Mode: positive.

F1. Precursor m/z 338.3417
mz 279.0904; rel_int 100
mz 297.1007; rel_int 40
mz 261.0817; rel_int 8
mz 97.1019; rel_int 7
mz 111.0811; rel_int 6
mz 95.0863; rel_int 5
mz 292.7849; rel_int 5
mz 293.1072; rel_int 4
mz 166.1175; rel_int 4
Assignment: Best ion formula, uncertain: C22H44NO+. The call may need more than this one scan. Much of the strong signal is not assigned to this ion. It comes off at 553 s.

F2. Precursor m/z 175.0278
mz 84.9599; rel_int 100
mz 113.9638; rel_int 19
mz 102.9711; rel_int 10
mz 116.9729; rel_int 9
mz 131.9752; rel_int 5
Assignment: Likely inorganic or metal-containing ion. Confidence 0.80. It comes off at 529 s.

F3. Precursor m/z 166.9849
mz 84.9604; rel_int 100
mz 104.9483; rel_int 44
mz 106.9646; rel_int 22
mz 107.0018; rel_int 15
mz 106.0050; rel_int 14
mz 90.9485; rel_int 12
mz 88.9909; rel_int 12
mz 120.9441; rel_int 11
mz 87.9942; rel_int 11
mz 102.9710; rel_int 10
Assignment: Likely inorganic or metal-containing ion. Confidence 0.80. It comes off at 570 s.

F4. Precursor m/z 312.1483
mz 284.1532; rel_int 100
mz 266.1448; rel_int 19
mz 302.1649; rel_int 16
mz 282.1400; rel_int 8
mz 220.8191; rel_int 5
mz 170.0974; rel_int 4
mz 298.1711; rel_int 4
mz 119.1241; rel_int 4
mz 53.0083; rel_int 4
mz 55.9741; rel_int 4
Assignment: Likely calcium adduct ion: CaC14H26NO4+. Confidence 0.62. It comes off at 558 s.

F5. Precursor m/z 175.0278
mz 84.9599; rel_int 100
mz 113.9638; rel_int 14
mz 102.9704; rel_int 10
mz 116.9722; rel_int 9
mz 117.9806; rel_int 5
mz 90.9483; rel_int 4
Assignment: Likely inorganic or metal-containing ion. Confidence 0.80. It comes off at 554 s.

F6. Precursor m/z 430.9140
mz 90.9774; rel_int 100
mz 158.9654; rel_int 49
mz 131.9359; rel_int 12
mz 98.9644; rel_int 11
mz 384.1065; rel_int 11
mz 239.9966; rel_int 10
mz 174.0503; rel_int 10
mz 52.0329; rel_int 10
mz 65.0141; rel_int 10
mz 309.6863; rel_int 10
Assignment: Likely inorganic or metal-containing ion. Confidence 0.65. It comes off at 562 s.

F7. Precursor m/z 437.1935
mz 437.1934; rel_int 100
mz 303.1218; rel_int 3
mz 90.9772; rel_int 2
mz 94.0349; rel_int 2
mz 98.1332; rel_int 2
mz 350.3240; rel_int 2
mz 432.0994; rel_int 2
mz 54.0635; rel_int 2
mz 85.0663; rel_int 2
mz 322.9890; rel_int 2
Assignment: C24H30NaO6+; most likely C24H30O6 as [M+Na]+. No structure assigned. It comes off at 571 s.

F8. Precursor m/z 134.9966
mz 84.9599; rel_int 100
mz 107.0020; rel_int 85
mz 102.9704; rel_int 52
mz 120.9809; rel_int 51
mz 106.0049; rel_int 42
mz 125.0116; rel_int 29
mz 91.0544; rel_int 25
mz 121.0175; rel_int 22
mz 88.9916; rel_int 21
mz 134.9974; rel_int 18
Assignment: Likely calcium adduct ion: CaC2H7O4+. Confidence 0.91. It comes off at 547 s.

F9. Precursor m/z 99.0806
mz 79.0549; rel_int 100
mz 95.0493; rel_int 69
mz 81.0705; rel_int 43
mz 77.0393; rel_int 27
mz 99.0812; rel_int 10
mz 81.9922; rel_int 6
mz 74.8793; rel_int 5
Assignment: Mass differences fit H2O to 81.0705. C6H11O+; most likely C6H10O as [M+H]+. No structure assigned. It comes off at 519 s.

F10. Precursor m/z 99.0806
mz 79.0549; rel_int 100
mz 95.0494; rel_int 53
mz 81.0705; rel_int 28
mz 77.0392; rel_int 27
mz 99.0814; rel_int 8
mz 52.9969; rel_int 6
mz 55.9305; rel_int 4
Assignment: Mass differences fit H2O to 81.0705. C6H11O+; most likely C6H10O as [M+H]+. No structure assigned. It comes off at 554 s.

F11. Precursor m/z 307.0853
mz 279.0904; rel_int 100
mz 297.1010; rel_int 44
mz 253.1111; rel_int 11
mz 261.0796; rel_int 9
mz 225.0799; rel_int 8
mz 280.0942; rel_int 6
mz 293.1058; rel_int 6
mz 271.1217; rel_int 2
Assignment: Likely metal adduct ion. Confidence 0.66. It comes off at 553 s.

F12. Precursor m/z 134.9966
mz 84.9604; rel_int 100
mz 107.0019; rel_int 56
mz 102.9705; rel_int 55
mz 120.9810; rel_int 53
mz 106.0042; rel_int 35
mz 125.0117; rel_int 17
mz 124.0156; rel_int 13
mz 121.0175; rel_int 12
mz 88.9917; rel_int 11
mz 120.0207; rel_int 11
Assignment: Likely calcium adduct ion: CaC2H7O4+. Confidence 0.91. It comes off at 525 s.

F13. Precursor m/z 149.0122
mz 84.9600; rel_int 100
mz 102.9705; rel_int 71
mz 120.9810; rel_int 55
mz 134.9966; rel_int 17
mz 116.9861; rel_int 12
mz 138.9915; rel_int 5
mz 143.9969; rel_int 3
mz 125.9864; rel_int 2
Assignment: Likely inorganic or metal-containing ion. Confidence 0.80. It comes off at 565 s.

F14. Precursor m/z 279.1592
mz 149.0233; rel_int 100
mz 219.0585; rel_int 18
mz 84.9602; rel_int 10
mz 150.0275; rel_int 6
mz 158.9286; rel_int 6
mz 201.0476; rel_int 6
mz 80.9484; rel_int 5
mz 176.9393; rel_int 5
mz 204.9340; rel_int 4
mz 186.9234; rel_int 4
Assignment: C16H23O4+; most likely C16H22O4 as [M+H]+. No structure assigned. Class: Benzene and substituted derivatives. Confidence 0.98. It comes off at 527 s.
Ranked candidates for C16H22O4 [M+H]+: Dibutyl phthalate, CCCCOC(=O)c1ccccc1C(=O)OCCCC 0.30; Diisobutyl phthalate, CC(C)COC(=O)c1ccccc1C(=O)OCC(C)C 0.08; none of these 0.62

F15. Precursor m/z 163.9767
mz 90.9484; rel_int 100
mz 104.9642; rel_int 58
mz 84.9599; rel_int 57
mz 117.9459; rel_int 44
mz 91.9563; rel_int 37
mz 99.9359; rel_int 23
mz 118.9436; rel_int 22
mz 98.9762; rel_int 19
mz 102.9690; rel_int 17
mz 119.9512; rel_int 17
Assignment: Likely inorganic or metal-containing ion. Confidence 0.80. It comes off at 579 s.

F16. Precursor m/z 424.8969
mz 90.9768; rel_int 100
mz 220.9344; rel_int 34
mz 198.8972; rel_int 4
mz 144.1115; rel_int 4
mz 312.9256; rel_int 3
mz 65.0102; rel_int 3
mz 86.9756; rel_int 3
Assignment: Likely inorganic or metal-containing ion. Confidence 0.65. It comes off at 589 s.

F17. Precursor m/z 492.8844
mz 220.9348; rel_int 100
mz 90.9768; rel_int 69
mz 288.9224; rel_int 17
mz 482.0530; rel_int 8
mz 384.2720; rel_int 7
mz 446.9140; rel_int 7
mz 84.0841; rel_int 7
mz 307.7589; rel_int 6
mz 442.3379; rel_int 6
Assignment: Likely inorganic or metal-containing ion. Confidence 0.80. It comes off at 568 s.

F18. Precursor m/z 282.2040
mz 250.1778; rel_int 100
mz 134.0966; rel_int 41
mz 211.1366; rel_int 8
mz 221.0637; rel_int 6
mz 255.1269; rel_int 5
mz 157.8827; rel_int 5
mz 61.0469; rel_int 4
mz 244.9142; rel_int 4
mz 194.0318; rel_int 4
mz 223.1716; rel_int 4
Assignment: Mass differences fit CH4O to 250.1778. No formula scored well. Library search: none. It comes off at 560 s.

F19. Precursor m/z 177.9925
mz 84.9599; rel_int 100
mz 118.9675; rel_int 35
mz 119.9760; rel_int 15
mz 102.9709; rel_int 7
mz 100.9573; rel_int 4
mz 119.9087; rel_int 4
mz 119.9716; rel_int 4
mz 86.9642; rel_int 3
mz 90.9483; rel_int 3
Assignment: Likely inorganic or metal-containing ion. Confidence 0.80. It comes off at 524 s.

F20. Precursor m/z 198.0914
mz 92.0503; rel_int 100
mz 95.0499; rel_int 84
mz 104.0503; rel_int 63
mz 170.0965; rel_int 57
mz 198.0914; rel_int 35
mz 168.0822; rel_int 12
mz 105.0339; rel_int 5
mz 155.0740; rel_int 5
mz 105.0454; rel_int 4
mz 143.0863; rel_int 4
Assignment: Mass differences fit CO to 170.0965. Fragment formulas: 170.0965 C12H12N+, 104.0503 C7H6N+, 95.0499 C6H7O+, 92.0503 C6H6N+. Tentatively N,N-diphenylformamide, O=CN(c1ccccc1)c1ccccc1 (C13H11NO, [M+H]+). Confidence 0.69. It comes off at 545 s.
Ranked candidates for C13H11NO [M+H]+: N,N-diphenylformamide, O=CN(c1ccccc1)c1ccccc1 0.69; none of these 0.31

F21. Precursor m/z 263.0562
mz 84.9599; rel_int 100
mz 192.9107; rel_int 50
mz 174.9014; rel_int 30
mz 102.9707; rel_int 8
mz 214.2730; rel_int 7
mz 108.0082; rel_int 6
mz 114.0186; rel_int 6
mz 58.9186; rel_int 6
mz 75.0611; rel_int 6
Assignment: Likely inorganic or metal-containing ion. Confidence 0.80. It comes off at 572 s.

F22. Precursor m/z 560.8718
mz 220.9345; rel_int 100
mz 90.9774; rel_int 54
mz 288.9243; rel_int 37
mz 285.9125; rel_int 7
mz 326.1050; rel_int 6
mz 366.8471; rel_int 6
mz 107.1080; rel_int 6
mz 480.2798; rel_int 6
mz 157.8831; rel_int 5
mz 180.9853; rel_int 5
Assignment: Likely inorganic or metal-containing ion. Confidence 0.80. It comes off at 572 s.

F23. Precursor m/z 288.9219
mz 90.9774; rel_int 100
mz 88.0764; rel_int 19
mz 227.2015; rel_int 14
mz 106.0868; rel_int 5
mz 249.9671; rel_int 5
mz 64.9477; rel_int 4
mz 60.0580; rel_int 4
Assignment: Likely inorganic or metal-containing ion. Confidence 0.80. It comes off at 568 s.

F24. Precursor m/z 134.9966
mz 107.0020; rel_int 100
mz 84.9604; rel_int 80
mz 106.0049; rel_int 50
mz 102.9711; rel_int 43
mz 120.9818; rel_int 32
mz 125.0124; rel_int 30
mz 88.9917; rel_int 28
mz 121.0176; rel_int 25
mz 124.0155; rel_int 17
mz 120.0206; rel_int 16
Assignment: Likely calcium adduct ion: CaC2H7O4+. Confidence 0.91. It comes off at 588 s.

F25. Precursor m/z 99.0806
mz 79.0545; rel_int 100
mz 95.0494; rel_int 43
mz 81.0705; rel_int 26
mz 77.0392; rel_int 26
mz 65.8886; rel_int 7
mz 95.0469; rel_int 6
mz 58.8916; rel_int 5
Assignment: Mass differences fit H2O to 81.0705. C6H11O+; most likely C6H10O as [M+H]+. No structure assigned. It comes off at 575 s.

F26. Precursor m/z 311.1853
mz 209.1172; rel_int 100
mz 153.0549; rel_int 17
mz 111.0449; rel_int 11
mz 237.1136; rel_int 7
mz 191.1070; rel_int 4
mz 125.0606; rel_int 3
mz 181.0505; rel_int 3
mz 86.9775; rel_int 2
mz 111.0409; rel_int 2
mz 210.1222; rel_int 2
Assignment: Fragment formulas: 209.1172 C12H17O3+, 153.0549 C8H9O3+, 111.0449 C6H7O2+. C17H27O5+; most likely C17H26O5 as [M+H]+. No structure assigned. Confidence 0.88. It comes off at 577 s.

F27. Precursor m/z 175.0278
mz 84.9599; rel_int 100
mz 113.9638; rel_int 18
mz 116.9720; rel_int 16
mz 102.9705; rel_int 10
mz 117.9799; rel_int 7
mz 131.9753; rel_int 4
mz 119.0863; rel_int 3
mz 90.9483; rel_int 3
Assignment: Likely inorganic or metal-containing ion. Confidence 0.80. It comes off at 589 s.

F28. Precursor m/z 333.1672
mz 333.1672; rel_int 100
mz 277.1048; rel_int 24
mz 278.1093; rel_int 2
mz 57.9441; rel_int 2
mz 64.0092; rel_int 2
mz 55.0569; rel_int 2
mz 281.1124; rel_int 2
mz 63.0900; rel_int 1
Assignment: Mass differences fit C4H8 to 277.1048. Best ion formula, uncertain: C17H26NaO5+. Confidence 0.73. It comes off at 573 s.
Ranked candidates for C17H26O5 [M+Na]+: tert-butyl 6-(4-hydroxyphenoxy)hexyl carbonate, CC(C)(C)OC(=O)OCCCCCCOc1ccc(O)cc1 0.12; COC1C2=C(C)C(=O)OC2(OC)CC2(O)CCCC(C)C12C 0.03; none of these 0.85

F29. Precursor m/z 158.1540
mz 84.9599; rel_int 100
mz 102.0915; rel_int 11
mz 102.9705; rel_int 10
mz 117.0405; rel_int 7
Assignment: Mass differences fit C4H8 to 102.0915. No formula scored well. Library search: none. It comes off at 559 s.

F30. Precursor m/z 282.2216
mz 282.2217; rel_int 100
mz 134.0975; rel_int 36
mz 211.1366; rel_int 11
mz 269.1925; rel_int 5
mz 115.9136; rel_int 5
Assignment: C20H28N+; most likely C20H27N as [M+H]+. No structure assigned. This scan alone may not settle the call. Confidence 0.82. It comes off at 526 s.

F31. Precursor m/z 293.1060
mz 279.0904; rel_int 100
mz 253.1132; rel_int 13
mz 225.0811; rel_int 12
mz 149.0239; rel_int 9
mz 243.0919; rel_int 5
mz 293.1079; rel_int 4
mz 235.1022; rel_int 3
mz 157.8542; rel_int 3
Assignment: Likely metal adduct ion. Confidence 0.59. It comes off at 554 s.

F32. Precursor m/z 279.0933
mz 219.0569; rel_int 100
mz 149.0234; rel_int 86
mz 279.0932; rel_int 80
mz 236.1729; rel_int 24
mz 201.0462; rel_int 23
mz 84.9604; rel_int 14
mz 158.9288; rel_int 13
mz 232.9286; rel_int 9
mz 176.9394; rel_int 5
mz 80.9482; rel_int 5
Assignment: Mass differences fit C6H6 to 201.0462. Ion formula C18H16OP+; adduct and structure open. Much of the strong signal is not assigned to this ion. It comes off at 574 s.

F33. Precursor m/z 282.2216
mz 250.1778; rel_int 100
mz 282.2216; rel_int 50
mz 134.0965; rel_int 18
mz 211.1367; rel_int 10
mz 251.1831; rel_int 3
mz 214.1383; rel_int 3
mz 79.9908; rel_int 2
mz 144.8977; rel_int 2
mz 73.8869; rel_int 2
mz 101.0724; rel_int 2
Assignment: Ion formula C20H28N+; adduct and structure open. This scan alone may not settle the call. Much of the strong signal is not assigned to this ion. It comes off at 556 s.

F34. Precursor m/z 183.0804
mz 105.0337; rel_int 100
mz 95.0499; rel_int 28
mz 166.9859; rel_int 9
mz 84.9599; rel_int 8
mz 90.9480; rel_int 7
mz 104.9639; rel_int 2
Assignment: Mass differences fit C6H6 to 105.0337. Fragment formulas: 105.0337 C7H5O+, 95.0499 C6H7O+. [M+H]+ of C13H10O, probably Benzophenone, O=C(c1ccccc1)c1ccccc1. Class: Benzene and substituted derivatives. Confidence 0.87. It comes off at 571 s.
Ranked candidates for C13H10O [M+H]+: Benzophenone, O=C(c1ccccc1)c1ccccc1 0.87; none of these 0.13

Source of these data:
Mass spectrometer: Thermo Fusion
Sample metadata: run type: blank
Study: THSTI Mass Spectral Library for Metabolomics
